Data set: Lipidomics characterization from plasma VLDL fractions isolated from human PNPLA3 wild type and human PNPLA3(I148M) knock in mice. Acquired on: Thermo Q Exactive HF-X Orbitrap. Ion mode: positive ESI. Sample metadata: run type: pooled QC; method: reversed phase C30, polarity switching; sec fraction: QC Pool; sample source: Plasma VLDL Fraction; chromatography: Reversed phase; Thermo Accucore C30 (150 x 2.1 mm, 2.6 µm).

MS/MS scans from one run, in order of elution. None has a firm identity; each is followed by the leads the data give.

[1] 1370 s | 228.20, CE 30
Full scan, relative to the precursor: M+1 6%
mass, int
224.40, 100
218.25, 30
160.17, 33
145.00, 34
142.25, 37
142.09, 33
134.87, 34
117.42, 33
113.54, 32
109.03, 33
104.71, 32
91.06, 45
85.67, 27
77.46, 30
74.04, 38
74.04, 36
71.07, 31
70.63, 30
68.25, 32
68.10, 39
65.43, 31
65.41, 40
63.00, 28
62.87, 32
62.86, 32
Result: Ion formula C13H26NO2+; adduct and structure open. A better scan would help confirm this.

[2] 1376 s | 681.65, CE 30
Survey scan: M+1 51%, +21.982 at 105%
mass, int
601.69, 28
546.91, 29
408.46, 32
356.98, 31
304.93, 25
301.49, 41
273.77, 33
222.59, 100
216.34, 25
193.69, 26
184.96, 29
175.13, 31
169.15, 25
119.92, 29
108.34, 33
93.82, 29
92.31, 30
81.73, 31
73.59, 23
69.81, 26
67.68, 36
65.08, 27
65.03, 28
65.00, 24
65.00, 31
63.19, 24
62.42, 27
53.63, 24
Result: Ion formula C42H85N2O4+; adduct and structure open. A better scan would help confirm this.

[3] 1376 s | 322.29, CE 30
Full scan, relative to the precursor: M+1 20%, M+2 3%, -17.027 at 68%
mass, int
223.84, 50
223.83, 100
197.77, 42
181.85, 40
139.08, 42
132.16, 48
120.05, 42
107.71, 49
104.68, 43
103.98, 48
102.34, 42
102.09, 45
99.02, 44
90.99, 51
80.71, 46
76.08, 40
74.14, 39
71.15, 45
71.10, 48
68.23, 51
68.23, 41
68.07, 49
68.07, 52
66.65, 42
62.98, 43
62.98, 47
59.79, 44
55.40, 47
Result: Ion formula C17H40NO4+; adduct and structure open. A better scan would help confirm this.

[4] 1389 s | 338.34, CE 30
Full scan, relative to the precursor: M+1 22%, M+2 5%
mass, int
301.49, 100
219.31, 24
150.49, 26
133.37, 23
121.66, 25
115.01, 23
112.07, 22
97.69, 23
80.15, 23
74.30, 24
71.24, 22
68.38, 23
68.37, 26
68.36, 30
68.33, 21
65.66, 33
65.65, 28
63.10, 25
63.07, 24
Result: Ion formula C22H44NO+; adduct and structure open. A better scan would help confirm this.

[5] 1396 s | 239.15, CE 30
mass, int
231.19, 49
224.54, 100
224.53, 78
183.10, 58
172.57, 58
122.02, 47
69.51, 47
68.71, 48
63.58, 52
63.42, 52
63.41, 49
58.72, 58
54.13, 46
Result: Ion formula C10H23O6+; adduct and structure open. A better scan would help confirm this. The spectrum may be mixed.

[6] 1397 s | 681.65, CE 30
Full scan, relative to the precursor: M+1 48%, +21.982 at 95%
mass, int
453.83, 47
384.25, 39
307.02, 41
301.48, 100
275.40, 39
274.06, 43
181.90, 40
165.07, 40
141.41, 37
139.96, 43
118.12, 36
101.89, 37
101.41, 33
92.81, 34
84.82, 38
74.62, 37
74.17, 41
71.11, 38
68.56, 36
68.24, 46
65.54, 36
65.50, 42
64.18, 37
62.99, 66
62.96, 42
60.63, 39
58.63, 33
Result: Ion formula C42H85N2O4+; adduct and structure open. A better scan would help confirm this.

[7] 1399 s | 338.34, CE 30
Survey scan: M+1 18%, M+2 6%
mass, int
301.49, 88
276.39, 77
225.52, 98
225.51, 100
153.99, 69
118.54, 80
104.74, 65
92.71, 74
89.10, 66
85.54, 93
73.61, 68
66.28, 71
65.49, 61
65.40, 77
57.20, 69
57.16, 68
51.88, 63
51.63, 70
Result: Tentative composition C22H44NO+. A better scan would help confirm this.

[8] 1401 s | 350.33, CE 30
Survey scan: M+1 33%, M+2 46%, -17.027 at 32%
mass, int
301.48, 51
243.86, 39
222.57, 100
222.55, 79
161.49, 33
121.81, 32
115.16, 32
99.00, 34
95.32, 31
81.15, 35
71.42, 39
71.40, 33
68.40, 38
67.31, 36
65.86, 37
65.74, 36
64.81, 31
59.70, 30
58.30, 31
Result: Ion formula C19H44NO4+; adduct and structure open. A better scan would help confirm this.

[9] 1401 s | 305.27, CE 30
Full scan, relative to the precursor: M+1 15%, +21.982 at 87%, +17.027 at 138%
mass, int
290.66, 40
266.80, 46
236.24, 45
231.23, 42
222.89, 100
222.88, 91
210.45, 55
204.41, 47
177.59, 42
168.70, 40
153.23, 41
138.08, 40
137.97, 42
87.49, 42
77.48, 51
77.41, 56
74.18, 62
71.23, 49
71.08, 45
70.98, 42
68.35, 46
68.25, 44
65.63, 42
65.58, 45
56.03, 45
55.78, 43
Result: Ion formula C17H37O4+; adduct and structure open. A better scan would help confirm this.

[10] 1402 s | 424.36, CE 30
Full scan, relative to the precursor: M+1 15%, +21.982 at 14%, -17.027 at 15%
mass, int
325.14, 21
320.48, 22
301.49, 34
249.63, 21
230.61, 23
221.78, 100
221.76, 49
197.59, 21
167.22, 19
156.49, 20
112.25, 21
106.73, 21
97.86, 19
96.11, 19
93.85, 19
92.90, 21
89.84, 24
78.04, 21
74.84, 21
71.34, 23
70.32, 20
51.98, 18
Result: Ion formula C22H50NO6+; adduct and structure open. A better scan would help confirm this.

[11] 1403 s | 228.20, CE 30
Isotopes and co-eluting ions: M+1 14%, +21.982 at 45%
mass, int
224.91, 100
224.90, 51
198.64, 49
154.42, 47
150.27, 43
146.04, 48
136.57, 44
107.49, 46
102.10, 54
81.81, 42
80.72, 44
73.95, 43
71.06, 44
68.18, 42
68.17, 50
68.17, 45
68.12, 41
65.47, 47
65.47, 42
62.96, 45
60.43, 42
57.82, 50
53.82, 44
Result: Ion formula C13H26NO2+; adduct and structure open. A better scan would help confirm this.

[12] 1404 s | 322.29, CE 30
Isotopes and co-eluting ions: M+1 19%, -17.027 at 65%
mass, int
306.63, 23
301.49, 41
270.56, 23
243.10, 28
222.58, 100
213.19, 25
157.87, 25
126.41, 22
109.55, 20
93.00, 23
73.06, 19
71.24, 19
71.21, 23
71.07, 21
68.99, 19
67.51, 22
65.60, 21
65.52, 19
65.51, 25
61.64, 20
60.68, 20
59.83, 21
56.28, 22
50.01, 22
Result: Ion formula C17H40NO4+; adduct and structure open. Another ion of the same compound would help confirm this.

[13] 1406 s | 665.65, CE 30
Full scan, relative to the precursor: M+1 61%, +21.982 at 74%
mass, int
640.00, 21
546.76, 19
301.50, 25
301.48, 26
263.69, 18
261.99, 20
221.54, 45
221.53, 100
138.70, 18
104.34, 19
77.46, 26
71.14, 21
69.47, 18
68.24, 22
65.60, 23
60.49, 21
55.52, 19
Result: Tentative composition C42H85N2O3+. A better scan would help confirm this.

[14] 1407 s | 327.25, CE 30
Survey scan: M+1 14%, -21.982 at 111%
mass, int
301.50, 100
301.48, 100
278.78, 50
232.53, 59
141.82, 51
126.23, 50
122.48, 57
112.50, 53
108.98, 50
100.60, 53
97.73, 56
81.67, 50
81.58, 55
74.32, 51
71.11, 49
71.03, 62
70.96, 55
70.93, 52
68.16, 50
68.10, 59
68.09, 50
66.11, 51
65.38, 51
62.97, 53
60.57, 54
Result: Ion formula C17H36NaO4+; adduct and structure open. Another ion of the same compound would help confirm this.

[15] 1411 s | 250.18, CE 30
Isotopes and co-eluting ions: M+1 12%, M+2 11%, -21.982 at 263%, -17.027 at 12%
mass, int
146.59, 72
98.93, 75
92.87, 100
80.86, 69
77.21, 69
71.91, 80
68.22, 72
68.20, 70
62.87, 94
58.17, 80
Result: Ion formula C13H25NNaO2+; adduct and structure open. Another ion of the same compound would help confirm this.

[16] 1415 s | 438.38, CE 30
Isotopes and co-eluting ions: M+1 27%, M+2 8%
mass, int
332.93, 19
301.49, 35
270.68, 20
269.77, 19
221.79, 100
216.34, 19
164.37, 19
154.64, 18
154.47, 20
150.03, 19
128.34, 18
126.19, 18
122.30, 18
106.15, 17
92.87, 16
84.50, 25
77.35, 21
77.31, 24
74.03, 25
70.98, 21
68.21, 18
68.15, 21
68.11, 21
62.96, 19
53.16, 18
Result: Ion formula C23H52NO6+; adduct and structure open. A better scan would help confirm this.

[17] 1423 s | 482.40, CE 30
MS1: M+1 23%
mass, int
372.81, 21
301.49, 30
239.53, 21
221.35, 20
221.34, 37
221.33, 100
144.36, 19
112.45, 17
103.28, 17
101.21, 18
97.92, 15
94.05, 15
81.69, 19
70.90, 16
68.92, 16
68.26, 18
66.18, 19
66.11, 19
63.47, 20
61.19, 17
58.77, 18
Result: Tentative composition C25H56NO7+. The call may need more than this one scan.

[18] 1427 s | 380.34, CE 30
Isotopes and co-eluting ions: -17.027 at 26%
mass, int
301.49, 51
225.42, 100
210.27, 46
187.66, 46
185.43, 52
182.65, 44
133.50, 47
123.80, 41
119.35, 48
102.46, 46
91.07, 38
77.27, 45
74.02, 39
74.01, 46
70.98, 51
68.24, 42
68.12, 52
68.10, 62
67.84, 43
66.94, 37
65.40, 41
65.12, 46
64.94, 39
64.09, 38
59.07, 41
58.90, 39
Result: Ion formula C20H46NO5+; adduct and structure open. A better scan would help confirm this.

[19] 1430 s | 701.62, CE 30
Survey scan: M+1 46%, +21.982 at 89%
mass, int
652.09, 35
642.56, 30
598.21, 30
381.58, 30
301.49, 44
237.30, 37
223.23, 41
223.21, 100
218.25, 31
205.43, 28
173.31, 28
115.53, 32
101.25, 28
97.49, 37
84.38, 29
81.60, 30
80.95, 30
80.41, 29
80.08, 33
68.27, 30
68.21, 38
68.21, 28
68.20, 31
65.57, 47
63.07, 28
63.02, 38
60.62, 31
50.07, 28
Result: Ion formula C42H82N2NaO4+; adduct and structure open. Another ion of the same compound would help confirm this.
